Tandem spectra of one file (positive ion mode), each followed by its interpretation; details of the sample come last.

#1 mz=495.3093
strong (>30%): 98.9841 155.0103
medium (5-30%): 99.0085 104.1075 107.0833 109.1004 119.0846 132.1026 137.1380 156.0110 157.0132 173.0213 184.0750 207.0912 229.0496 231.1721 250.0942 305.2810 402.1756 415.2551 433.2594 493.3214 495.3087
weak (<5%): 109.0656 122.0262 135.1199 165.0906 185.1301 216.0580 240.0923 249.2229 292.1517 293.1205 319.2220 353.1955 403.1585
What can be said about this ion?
Ion formula probably C24H48O8P+. (p = 0.53). Eluted at 10.1 min.
Fragment ions: m/z 98.9841 H4O4P+; m/z 99.0085 C4H3O3+; m/z 109.0656 C7H9O+; m/z 109.1004 C8H13+; m/z 119.0846 C9H11+; m/z 155.0103 C3H8O5P+; m/z 165.0906 C10H13O2+; m/z 173.0213 C3H10O6P+; m/z 495.3087 C24H48O8P+ (precursor)

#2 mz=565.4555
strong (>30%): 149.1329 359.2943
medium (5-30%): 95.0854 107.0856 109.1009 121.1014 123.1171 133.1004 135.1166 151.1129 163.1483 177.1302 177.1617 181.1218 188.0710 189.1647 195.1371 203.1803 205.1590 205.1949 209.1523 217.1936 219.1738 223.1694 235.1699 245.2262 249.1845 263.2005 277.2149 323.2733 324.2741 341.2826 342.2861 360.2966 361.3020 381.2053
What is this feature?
Low-mass fragments fit 163.1483 C12H19+, 149.1329 C11H17+, 135.1166 C10H15+, 133.1004 C10H13+, 123.1171 C9H15+, 121.1014 C9H13+, 109.1009 C8H13+, 107.0856 C8H11+, 95.0854 C7H11+. Formula: undetermined. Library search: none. Eluted at 9.9 min.

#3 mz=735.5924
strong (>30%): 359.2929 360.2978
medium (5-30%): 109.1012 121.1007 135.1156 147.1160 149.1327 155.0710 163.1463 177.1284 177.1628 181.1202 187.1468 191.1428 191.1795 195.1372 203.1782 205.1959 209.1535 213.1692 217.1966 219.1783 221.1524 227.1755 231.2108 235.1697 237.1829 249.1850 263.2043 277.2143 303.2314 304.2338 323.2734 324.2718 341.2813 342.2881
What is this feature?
[M+H]+ of C48H78O5; a weak lead is CC(CCC(=O)OC1CCC2(C)C(CCC3C2CCC2(C)C(C(C)CCC(=O)O)CCC32)C1)C1CCC2C3CCC4CC(O)CCC4(C)C3CCC12C or something close to it. (p = 0.51). Eluted at 9.9 min.
Structure candidates for C48H78O5 [M+H]+, most likely first: CC(CCC(=O)OC1CCC2(C)C(CCC3C2CCC2(C)C(C(C)CCC(=O)O)CCC32)C1)C1CCC2C3CCC4CC(O)CCC4(C)C3CCC12C: 25%; CC(CCC(=O)OC(=O)CCC(C)C1CCC2C3CCC4CC(O)CCC4(C)C3CCC12C)C1CCC2C3CCC4CC(O)CCC4(C)C3CCC12C: 4%; other: 71%
Fragment ions: m/z 109.1012 C8H13+; m/z 121.1007 C9H13+; m/z 135.1156 C10H15+; m/z 147.1160 C11H15+; m/z 149.1327 C11H17+; m/z 155.0710 C8H11O3+; m/z 177.1628 C13H21+; m/z 187.1468 C14H19+; m/z 191.1428 C13H19O+; m/z 191.1795 C14H23+; m/z 195.1372 C12H19O2+; m/z 203.1782 C15H23+; m/z 205.1959 C15H25+; m/z 209.1535 C13H21O2+; m/z 221.1524 C14H21O2+; m/z 231.2108 C17H27+; m/z 235.1697 C15H23O2+; m/z 249.1850 C16H25O2+; m/z 277.2143 C18H29O2+; m/z 303.2314 C20H31O2+; m/z 323.2734 C24H35+; m/z 341.2813 C24H37O+; m/z 359.2929 C24H39O2+

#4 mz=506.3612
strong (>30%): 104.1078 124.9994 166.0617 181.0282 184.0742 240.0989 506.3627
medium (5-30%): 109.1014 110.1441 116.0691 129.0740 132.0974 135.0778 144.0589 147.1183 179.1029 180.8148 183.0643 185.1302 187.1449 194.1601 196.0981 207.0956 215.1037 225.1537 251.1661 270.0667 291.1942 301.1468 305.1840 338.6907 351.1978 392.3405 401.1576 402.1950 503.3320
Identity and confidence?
Ion C26H53NO6P+, likely [M+H]+ of C26H52NO6P; structure open. Eluted at 9.8 min.

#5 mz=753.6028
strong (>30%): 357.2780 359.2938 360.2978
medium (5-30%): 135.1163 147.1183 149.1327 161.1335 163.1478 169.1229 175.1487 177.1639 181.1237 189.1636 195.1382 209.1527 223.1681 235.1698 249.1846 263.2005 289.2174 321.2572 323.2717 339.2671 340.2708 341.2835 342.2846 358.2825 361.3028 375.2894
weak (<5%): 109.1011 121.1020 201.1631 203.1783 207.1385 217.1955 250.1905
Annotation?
Ion formula probably C48H81O6+. Likely class: Steroids and steroid derivatives. (p = 0.69). Eluted at 10.1 min.
Fragment ions: m/z 109.1011 C8H13+; m/z 121.1020 C9H13+; m/z 135.1163 C10H15+; m/z 149.1327 C11H17+; m/z 163.1478 C12H19+; m/z 169.1229 C10H17O2+; m/z 175.1487 C13H19+; m/z 177.1639 C13H21+; m/z 189.1636 C14H21+; m/z 195.1382 C12H19O2+; m/z 201.1631 C15H21+; m/z 203.1783 C15H23+; m/z 207.1385 C13H19O2+; m/z 209.1527 C13H21O2+; m/z 217.1955 C16H25+; m/z 223.1681 C14H23O2+; m/z 235.1698 C15H23O2+; m/z 249.1846 C16H25O2+; m/z 263.2005 C17H27O2+; m/z 289.2174 C19H29O2+; m/z 321.2572 C24H33+; m/z 323.2717 C24H35+; m/z 339.2671 C24H35O+; m/z 341.2835 C24H37O+; m/z 357.2780 C24H37O2+; m/z 359.2938 C24H39O2+; m/z 375.2894 C24H39O3+

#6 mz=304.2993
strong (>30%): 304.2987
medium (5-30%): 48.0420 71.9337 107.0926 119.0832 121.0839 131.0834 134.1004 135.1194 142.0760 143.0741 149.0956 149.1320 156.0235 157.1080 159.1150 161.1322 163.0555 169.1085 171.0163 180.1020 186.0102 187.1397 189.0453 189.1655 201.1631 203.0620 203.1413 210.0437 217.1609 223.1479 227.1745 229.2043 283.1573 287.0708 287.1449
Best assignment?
Ion formula probably C21H38N+. This scan alone may not settle the call. Eluted at 10.2 min.

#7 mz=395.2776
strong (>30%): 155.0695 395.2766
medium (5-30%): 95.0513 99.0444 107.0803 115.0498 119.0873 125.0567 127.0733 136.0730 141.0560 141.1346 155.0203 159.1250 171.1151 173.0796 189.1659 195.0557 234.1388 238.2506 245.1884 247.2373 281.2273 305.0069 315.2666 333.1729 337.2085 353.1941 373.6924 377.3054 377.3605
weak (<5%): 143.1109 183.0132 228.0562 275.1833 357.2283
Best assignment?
Ion formula probably C23H39O5+. This scan alone may not settle the call. Eluted at 9.8 min.

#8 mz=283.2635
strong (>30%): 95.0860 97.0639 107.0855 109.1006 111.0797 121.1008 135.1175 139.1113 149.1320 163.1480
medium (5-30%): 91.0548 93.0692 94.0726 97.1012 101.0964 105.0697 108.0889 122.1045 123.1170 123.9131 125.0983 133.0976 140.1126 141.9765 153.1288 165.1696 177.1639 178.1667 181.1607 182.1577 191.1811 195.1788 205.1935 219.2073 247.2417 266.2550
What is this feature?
Ion C18H35O2+, likely [M+H]+ of C18H34O2; structure open. (p = 0.84). Eluted at 10.1 min.
Fragment ions: m/z 91.0548 C7H7+; m/z 93.0692 C7H9+; m/z 95.0860 C7H11+; m/z 97.0639 C6H9O+; m/z 97.1012 C7H13+; m/z 101.0964 C6H13O+; m/z 105.0697 C8H9+; m/z 107.0855 C8H11+; m/z 109.1006 C8H13+; m/z 111.0797 C7H11O+; m/z 121.1008 C9H13+; m/z 123.1170 C9H15+; m/z 135.1175 C10H15+; m/z 139.1113 C9H15O+; m/z 149.1320 C11H17+; m/z 205.1935 C15H25+; m/z 247.2417 C18H31+

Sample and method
The study covers: Homo sapiens, Rattus norvegicus
Mass spectrometer: maXis
Preparation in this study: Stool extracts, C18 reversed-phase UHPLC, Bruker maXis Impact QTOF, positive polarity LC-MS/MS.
Material: stool
Method: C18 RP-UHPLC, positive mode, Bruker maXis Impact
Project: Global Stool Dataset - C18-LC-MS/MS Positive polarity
